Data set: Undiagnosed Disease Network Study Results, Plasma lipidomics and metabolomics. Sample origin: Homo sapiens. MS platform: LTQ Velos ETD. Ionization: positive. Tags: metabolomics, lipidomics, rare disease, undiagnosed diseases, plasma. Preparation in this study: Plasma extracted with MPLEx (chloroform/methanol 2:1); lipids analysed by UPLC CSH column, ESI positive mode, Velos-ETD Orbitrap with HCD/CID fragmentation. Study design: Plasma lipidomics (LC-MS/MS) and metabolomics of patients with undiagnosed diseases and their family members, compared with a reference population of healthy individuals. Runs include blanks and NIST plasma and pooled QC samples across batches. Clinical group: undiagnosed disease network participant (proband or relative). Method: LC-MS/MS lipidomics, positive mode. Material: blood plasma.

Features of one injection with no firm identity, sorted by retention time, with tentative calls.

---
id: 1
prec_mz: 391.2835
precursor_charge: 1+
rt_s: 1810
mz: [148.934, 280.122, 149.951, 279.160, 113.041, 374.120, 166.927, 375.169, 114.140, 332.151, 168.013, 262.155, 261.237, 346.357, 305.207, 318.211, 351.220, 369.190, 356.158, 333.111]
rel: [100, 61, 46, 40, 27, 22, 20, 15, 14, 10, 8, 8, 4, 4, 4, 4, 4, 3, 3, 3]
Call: Ion formula probably C24H39O4+. Much of the strong signal is not assigned to this ion.

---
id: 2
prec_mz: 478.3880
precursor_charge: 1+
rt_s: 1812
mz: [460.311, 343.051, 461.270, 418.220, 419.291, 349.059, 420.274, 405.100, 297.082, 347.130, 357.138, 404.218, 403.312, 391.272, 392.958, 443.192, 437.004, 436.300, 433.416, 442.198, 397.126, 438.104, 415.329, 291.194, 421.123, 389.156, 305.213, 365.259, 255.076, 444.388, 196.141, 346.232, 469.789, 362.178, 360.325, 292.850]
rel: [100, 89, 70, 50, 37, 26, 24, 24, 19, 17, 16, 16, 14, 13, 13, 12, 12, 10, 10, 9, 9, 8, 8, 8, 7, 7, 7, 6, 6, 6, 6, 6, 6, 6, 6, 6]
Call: Ion formula probably C29H52NO4+. Much of the strong signal is not assigned to this ion.

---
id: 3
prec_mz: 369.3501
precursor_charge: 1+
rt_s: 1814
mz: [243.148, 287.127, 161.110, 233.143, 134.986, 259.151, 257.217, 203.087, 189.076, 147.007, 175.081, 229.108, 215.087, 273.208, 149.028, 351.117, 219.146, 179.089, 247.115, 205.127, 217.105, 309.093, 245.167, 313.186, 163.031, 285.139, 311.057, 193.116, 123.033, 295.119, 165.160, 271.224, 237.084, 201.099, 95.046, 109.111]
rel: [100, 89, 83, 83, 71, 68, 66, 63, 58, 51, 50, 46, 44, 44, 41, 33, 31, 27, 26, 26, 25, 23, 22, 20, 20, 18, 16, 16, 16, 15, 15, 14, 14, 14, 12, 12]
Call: Ion formula C27H45+; adduct and structure open. A better scan would help confirm this. Much of the strong signal is not assigned to this ion.

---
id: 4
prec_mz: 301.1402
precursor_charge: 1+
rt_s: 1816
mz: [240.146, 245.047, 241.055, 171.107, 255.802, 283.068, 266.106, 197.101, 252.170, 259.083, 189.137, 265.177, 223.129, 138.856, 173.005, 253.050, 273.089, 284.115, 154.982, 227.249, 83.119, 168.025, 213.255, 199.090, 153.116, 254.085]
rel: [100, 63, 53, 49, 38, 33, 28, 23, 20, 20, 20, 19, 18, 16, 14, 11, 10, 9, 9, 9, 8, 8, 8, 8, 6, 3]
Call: Ion formula probably C16H22NaO4+. A better scan would help confirm this.

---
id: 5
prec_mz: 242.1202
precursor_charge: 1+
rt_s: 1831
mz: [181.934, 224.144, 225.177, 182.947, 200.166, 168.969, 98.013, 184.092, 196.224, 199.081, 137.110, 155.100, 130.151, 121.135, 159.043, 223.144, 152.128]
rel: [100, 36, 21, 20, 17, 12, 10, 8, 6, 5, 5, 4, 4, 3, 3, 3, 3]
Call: Ion formula probably C12H20NO2S+. A better scan would help confirm this. Much of the strong signal is not assigned to this ion.

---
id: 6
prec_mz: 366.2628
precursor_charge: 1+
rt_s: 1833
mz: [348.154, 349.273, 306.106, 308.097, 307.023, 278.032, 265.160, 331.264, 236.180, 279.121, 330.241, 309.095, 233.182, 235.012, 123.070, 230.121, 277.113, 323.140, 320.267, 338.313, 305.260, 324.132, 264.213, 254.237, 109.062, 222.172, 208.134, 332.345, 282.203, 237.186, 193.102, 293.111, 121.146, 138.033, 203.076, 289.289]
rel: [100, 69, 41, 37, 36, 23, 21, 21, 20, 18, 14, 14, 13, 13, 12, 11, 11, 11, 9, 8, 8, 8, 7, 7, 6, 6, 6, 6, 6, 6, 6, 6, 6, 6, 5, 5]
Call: Ion formula probably C21H36NO4+. A better scan would help confirm this. Much of the strong signal is not assigned to this ion.

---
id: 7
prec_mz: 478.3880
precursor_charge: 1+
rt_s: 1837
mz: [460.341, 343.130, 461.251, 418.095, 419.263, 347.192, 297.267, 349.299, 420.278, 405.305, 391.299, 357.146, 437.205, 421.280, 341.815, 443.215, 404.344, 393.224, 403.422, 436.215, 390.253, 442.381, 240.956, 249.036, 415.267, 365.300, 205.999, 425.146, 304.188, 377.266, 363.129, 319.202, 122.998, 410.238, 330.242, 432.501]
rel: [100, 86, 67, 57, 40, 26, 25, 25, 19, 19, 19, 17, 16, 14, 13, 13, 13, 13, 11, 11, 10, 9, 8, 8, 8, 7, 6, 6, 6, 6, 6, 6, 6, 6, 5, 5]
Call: Ion formula probably C29H52NO4+. Much of the strong signal is not assigned to this ion.

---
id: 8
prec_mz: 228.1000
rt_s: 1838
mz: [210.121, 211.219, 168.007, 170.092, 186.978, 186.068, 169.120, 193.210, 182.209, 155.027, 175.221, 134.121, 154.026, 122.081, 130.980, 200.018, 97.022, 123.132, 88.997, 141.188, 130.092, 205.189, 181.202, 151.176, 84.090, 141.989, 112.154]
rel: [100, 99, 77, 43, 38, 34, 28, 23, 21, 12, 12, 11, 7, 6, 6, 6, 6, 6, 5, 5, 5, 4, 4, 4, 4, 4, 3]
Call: Small ions: 122.081 C4H12NO3+.

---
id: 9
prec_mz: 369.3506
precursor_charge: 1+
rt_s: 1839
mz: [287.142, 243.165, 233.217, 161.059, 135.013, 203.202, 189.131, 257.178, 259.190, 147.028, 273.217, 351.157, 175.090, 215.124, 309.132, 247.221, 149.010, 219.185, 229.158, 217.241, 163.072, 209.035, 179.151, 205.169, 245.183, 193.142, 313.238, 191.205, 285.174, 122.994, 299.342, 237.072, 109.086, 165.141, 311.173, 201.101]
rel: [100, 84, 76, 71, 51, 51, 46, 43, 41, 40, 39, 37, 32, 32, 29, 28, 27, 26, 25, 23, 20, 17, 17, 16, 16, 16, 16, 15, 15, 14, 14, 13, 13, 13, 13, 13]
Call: Ion formula C27H45+; adduct and structure open. A better scan would help confirm this. Much of the strong signal is not assigned to this ion.

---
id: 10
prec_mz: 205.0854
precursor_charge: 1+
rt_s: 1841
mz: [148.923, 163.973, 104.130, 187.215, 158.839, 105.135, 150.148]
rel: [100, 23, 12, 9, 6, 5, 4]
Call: Ion formula probably C12H13O3+. A better scan would help confirm this. Much of the strong signal is not assigned to this ion.

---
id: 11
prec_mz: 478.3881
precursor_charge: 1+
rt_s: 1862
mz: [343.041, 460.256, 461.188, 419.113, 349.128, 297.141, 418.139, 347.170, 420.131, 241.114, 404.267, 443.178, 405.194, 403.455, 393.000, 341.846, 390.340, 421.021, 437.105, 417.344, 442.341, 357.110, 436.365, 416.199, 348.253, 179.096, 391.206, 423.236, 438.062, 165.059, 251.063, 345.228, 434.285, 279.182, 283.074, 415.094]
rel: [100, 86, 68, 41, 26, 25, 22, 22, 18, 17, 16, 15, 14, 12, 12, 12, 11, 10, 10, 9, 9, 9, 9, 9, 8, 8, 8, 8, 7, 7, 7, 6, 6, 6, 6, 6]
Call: Ion formula probably C29H52NO4+. Much of the strong signal is not assigned to this ion.

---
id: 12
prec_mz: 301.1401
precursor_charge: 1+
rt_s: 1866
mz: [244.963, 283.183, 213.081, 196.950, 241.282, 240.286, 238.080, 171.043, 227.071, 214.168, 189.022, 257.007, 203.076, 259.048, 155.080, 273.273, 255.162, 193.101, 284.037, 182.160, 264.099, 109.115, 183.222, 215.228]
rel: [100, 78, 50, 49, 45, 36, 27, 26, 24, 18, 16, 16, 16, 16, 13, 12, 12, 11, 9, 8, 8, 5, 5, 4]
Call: Ion formula probably C16H22NaO4+. A better scan would help confirm this.

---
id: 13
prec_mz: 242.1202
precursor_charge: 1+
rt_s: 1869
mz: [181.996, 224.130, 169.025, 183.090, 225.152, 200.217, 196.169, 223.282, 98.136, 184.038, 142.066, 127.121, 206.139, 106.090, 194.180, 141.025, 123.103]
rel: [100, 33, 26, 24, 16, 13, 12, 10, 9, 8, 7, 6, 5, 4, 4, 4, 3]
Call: Ion formula probably C12H20NO2S+. A better scan would help confirm this. Much of the strong signal is not assigned to this ion.

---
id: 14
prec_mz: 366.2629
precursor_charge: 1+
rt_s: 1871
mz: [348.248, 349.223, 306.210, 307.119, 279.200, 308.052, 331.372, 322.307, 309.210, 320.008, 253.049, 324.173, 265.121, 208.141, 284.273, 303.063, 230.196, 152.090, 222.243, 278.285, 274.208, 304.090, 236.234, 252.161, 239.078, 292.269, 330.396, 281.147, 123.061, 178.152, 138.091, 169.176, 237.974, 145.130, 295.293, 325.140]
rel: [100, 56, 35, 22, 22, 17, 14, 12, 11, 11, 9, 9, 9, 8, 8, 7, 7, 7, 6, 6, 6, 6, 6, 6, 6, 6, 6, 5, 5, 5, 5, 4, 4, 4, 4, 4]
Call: Ion formula probably C21H36NO4+.

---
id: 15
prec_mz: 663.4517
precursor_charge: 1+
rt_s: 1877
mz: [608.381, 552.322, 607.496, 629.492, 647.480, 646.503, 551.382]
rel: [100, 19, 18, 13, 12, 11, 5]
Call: Ion formula C42H64O4P+; adduct and structure open. A better scan would help confirm this. Much of the strong signal is not assigned to this ion.

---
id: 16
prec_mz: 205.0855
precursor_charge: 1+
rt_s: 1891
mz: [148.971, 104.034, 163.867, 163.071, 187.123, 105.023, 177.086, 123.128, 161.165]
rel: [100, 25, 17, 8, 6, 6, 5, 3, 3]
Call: Ion formula probably C12H13O3+. A better scan would help confirm this. Much of the strong signal is not assigned to this ion.
